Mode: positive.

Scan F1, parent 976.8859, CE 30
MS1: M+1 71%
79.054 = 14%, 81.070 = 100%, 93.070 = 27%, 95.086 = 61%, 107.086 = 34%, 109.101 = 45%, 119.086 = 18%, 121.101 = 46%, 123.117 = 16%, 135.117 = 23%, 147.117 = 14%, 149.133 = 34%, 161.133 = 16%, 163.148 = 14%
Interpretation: Fragments with one fitting formula: 163.148 C12H19+, 161.133 C12H17+, 149.133 C11H17+, 147.117 C11H15+, 135.117 C10H15+, 123.117 C9H15+, 119.086 C9H11+, 109.101 C8H13+, 107.086 C8H11+, 95.086 C7H11+, 93.070 C7H9+, 81.070 C6H9+, 79.054 C6H7+. Elutes at 11.4 min.

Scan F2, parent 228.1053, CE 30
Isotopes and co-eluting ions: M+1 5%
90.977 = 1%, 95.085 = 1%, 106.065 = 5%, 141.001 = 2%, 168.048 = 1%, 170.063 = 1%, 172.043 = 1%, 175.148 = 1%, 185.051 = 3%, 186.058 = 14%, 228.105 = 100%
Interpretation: Precursor loses C3H6 to 186.058. Ranked ion formulas (unconfirmed): C11H18NO2S+ (82% of fragment height). Top candidate: [M+H]+ of C11H17NO2S. If C11H18NO2S+: fragments: 186.058 C8H12NO2S+, 170.063 C8H12NOS+, 168.048 C8H10NOS+, 141.001 C6H5O2S+, 106.065 C7H8N+, 95.085 C7H11+. Elutes at 11.6 min.

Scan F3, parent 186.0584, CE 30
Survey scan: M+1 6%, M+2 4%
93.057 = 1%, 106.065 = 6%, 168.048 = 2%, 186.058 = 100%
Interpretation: Ion formula probably C8H12NO2S+. The call may need more than this one scan. Confidence 0.81. Elutes at 11.5 min.
Peak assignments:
- m/z 186.058 C8H12NO2S+ (precursor)
- m/z 168.048 C8H10NOS+ (loss of H2O)
- m/z 106.065 C7H8N+ (loss of CH4O2S)
- m/z 93.057 C6H7N+•

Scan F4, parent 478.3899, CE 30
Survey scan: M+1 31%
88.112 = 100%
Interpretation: Composition C29H52NO4+; not identified further. A better scan would help confirm this. Confidence 0.97. Elutes at 11.5 min.
Peak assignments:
- m/z 88.112 C5H14N+

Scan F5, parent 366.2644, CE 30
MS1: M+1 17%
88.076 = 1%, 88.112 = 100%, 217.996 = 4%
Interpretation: Ion formula probably C21H36NO4+. Confidence 0.77. Elutes at 11.5 min.
Peak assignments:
- m/z 88.112 C5H14N+

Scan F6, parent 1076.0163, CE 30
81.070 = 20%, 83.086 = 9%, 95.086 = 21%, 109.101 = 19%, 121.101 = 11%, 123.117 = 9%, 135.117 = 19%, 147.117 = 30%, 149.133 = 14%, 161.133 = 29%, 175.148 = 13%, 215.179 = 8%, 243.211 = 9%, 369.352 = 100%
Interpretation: Fragments with one fitting formula: 161.133 C12H17+, 149.133 C11H17+, 147.117 C11H15+, 135.117 C10H15+, 123.117 C9H15+, 109.101 C8H13+, 95.086 C7H11+, 83.086 C6H11+, 81.070 C6H9+. Elutes at 11.6 min.

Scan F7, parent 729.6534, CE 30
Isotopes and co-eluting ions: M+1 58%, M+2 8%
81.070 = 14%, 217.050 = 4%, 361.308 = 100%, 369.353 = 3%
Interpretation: Probably CE 22:1, C49H86O2, as [M+Na]+. Confidence 0.72. Elutes at 11.6 min.
Peak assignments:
- m/z 361.308 C22H42NaO2+
- m/z 81.070 C6H9+

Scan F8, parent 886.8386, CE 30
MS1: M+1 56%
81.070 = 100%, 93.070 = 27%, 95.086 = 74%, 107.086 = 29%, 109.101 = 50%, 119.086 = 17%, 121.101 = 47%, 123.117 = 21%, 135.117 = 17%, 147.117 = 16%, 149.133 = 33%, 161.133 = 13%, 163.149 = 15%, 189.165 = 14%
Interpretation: Ion formula probably C61H108NO2+. Confidence 0.58. Elutes at 11.6 min.
Peak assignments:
- m/z 189.165 C14H21+
- m/z 163.149 C12H19+
- m/z 161.133 C12H17+
- m/z 149.133 C11H17+
- m/z 147.117 C11H15+
- m/z 135.117 C10H15+
- m/z 123.117 C9H15+
- m/z 119.086 C9H11+
- m/z 109.101 C8H13+
- m/z 107.086 C8H11+
- m/z 95.086 C7H11+
- m/z 93.070 C7H9+
- m/z 81.070 C6H9+

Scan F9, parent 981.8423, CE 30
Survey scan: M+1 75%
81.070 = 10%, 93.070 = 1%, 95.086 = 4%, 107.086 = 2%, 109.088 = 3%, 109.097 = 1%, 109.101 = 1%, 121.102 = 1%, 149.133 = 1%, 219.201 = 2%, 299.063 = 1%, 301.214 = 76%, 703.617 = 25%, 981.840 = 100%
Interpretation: Fragments with one fitting formula: 95.086 C7H11+, 81.070 C6H9+. Elutes at 11.5 min.

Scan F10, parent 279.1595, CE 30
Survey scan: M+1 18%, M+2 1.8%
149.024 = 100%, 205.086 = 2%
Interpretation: Tentatively Dibutyl phthalate, CCCCOC(=O)c1ccccc1C(=O)OCCCC or a related isomer (C16H22O4, [M+H]+). Confidence 0.61. Elutes at 11.6 min.
Ranked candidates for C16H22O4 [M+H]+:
- Dibutyl phthalate, CCCCOC(=O)c1ccccc1C(=O)OCCCC, p=48%
- Diisobutyl phthalate, CC(C)COC(=O)c1ccccc1C(=O)OCC(C)C, p=7%
- Octyl hydrogen phthalate, CCCCCCCCOC(=O)c1ccccc1C(=O)O, p=5%
- something else, p=40%
Peak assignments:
- m/z 149.024 C8H5O3+ (loss of C8H18O)

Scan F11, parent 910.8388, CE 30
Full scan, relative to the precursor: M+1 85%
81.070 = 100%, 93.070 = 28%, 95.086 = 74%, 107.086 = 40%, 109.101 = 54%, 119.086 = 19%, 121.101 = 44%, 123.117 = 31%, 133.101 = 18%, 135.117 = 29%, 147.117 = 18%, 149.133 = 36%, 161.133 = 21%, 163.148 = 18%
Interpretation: Fragments with one fitting formula: 163.148 C12H19+, 161.133 C12H17+, 149.133 C11H17+, 147.117 C11H15+, 135.117 C10H15+, 133.101 C10H13+, 123.117 C9H15+, 119.086 C9H11+, 109.101 C8H13+, 107.086 C8H11+, 95.086 C7H11+, 93.070 C7H9+, 81.070 C6H9+. Elutes at 11.4 min.

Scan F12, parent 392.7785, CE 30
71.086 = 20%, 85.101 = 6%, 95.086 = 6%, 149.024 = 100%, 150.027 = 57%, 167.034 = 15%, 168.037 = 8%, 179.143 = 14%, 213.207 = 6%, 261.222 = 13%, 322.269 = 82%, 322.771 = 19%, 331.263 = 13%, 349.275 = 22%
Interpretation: Fragments with one fitting formula: 95.086 C7H11+, 85.101 C6H13+, 71.086 C5H11+. The spectrum may be mixed. Elutes at 11.5 min.

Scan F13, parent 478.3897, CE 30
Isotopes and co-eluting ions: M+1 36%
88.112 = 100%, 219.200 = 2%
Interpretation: Ion formula probably C29H52NO4+. Confidence 0.74. Elutes at 11.4 min.
Peak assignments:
- m/z 88.112 C5H14N+

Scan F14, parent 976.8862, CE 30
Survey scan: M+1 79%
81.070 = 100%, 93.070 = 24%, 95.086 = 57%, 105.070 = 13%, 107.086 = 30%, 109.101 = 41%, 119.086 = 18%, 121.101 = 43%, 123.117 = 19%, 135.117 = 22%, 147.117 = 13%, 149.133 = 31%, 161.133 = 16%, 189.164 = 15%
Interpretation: Fragments with one fitting formula: 161.133 C12H17+, 149.133 C11H17+, 147.117 C11H15+, 135.117 C10H15+, 123.117 C9H15+, 119.086 C9H11+, 109.101 C8H13+, 107.086 C8H11+, 105.070 C8H9+, 95.086 C7H11+, 93.070 C7H9+, 81.070 C6H9+. Elutes at 11.5 min.

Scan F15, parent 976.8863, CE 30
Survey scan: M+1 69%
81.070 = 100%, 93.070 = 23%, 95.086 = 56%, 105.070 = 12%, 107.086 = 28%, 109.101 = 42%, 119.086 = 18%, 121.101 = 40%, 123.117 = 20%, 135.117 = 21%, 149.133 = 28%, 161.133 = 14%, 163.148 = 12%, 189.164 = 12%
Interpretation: Fragments with one fitting formula: 163.148 C12H19+, 161.133 C12H17+, 149.133 C11H17+, 135.117 C10H15+, 123.117 C9H15+, 119.086 C9H11+, 109.101 C8H13+, 107.086 C8H11+, 105.070 C8H9+, 95.086 C7H11+, 93.070 C7H9+, 81.070 C6H9+. Elutes at 11.5 min.

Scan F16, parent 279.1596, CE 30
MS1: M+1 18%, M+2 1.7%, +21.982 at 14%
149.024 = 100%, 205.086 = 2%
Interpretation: Tentatively Dibutyl phthalate, CCCCOC(=O)c1ccccc1C(=O)OCCCC or a related isomer (C16H22O4, [M+H]+). Confidence 0.61. Elutes at 11.5 min.
Ranked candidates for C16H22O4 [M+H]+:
- Dibutyl phthalate, CCCCOC(=O)c1ccccc1C(=O)OCCCC, p=47%
- Diisobutyl phthalate, CC(C)COC(=O)c1ccccc1C(=O)OCC(C)C, p=6%
- Octyl hydrogen phthalate, CCCCCCCCOC(=O)c1ccccc1C(=O)O, p=5%
- something else, p=42%
Peak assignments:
- m/z 149.024 C8H5O3+ (loss of C8H18O)

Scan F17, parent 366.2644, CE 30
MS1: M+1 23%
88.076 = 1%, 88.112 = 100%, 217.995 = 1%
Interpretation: Ion formula probably C21H36NO4+. Confidence 0.77. Elutes at 11.4 min.
Peak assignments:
- m/z 88.112 C5H14N+

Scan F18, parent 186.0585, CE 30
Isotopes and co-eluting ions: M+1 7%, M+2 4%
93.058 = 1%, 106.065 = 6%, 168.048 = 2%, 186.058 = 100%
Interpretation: Ion formula probably C8H12NO2S+. The call may need more than this one scan. Confidence 0.81. Elutes at 11.5 min.
Peak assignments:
- m/z 186.058 C8H12NO2S+ (precursor)
- m/z 168.048 C8H10NOS+ (loss of H2O)
- m/z 106.065 C7H8N+ (loss of CH4O2S)
- m/z 93.058 C6H7N+•

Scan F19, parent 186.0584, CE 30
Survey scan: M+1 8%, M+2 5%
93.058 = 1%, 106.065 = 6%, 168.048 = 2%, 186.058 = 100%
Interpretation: Ion formula probably C8H12NO2S+. The call may need more than this one scan. Confidence 0.81. Elutes at 11.6 min.
Peak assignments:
- m/z 186.058 C8H12NO2S+ (precursor)
- m/z 168.048 C8H10NOS+ (loss of H2O)
- m/z 106.065 C7H8N+ (loss of CH4O2S)
- m/z 93.058 C6H7N+•

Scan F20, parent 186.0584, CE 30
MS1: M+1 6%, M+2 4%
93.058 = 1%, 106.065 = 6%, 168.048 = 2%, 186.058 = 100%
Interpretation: Ion formula probably C8H12NO2S+. The call may need more than this one scan. Confidence 0.81. Elutes at 11.5 min.
Peak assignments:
- m/z 186.058 C8H12NO2S+ (precursor)
- m/z 168.048 C8H10NOS+ (loss of H2O)
- m/z 106.065 C7H8N+ (loss of CH4O2S)
- m/z 93.058 C6H7N+•

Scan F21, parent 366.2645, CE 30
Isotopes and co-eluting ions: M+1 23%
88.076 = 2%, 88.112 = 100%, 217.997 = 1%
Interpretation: Ion formula probably C21H36NO4+. Confidence 0.77. Elutes at 11.6 min.
Peak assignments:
- m/z 88.112 C5H14N+

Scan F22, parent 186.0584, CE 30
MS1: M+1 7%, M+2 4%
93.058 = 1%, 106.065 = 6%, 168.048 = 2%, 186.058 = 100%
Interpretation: Ion formula probably C8H12NO2S+. The call may need more than this one scan. Confidence 0.82. Elutes at 11.4 min.
Peak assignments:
- m/z 186.058 C8H12NO2S+ (precursor)
- m/z 168.048 C8H10NOS+ (loss of H2O)
- m/z 106.065 C7H8N+ (loss of CH4O2S)
- m/z 93.058 C6H7N+•

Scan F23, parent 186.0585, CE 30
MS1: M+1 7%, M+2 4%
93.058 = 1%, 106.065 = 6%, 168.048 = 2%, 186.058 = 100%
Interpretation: Ion formula probably C8H12NO2S+. The call may need more than this one scan. Confidence 0.82. Elutes at 11.6 min.
Peak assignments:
- m/z 186.058 C8H12NO2S+ (precursor)
- m/z 168.048 C8H10NOS+ (loss of H2O)
- m/z 106.065 C7H8N+ (loss of CH4O2S)
- m/z 93.058 C6H7N+•

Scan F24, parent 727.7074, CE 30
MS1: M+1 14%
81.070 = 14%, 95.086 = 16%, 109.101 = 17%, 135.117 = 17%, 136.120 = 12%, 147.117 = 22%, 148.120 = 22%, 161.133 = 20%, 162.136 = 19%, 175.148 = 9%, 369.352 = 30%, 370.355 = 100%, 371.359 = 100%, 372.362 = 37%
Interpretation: Fragments with one fitting formula: 161.133 C12H17+, 147.117 C11H15+, 135.117 C10H15+, 109.101 C8H13+, 95.086 C7H11+, 81.070 C6H9+. Elutes at 11.6 min.

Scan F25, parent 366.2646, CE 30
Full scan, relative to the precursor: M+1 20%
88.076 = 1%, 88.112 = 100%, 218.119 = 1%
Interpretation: Ion formula probably C21H36NO4+. Confidence 0.77. Elutes at 11.6 min.
Peak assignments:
- m/z 88.112 C5H14N+

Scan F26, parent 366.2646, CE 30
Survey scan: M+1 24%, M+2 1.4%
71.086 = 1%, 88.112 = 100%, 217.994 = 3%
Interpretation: Ion formula probably C21H36NO4+. Confidence 0.88. Elutes at 11.5 min.
Peak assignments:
- m/z 88.112 C5H14N+

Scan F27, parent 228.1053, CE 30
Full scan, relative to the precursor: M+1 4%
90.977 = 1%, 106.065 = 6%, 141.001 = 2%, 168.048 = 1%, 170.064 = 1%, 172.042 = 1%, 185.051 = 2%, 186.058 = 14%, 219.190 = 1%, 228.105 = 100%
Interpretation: Precursor loses C3H6 to 186.058. Ranked ion formulas (unconfirmed): C11H18NO2S+ (84% of fragment height). Top candidate: [M+H]+ of C11H17NO2S. If C11H18NO2S+: fragment formulas: 186.058 C8H12NO2S+, 172.042 C7H10NO2S+, 170.064 C8H12NOS+, 168.048 C8H10NOS+, 141.001 C6H5O2S+, 106.065 C7H8N+. Elutes at 11.6 min.

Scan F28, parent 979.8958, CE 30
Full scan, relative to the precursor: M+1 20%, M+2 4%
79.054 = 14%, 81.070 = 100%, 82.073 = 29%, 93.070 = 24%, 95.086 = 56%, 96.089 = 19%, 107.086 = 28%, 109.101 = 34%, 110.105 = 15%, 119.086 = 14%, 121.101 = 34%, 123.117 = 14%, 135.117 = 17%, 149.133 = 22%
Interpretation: Fragments with one fitting formula: 149.133 C11H17+, 135.117 C10H15+, 123.117 C9H15+, 119.086 C9H11+, 109.101 C8H13+, 107.086 C8H11+, 95.086 C7H11+, 93.070 C7H9+, 81.070 C6H9+, 79.054 C6H7+. Elutes at 11.5 min.

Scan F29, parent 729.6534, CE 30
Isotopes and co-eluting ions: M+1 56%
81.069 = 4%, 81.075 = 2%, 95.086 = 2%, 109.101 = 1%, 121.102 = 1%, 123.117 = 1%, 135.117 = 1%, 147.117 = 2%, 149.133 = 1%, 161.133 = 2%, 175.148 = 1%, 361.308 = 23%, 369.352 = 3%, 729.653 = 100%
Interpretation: A weak lead: CE 22:1, C49H86O2, [M+Na]+. Confidence 0.69. Elutes at 11.6 min.
Peak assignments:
- m/z 729.653 C49H86NaO2+ (precursor)
- m/z 369.352 C27H45+
- m/z 361.308 C22H42NaO2+
- m/z 175.148 C13H19+
- m/z 161.133 C12H17+
- m/z 149.133 C11H17+
- m/z 147.117 C11H15+
- m/z 135.117 C10H15+
- m/z 109.101 C8H13+
- m/z 95.086 C7H11+

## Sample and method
Organism or sample type: Arabidopsis thaliana
Mass spectrometer: Thermo Q Exactive HF hybrid Orbitrap
Material: plant tissue
Method: lipidomics, CSH C18, positive mode
Project: Arabidopsis Nit1 knockout metabolomics
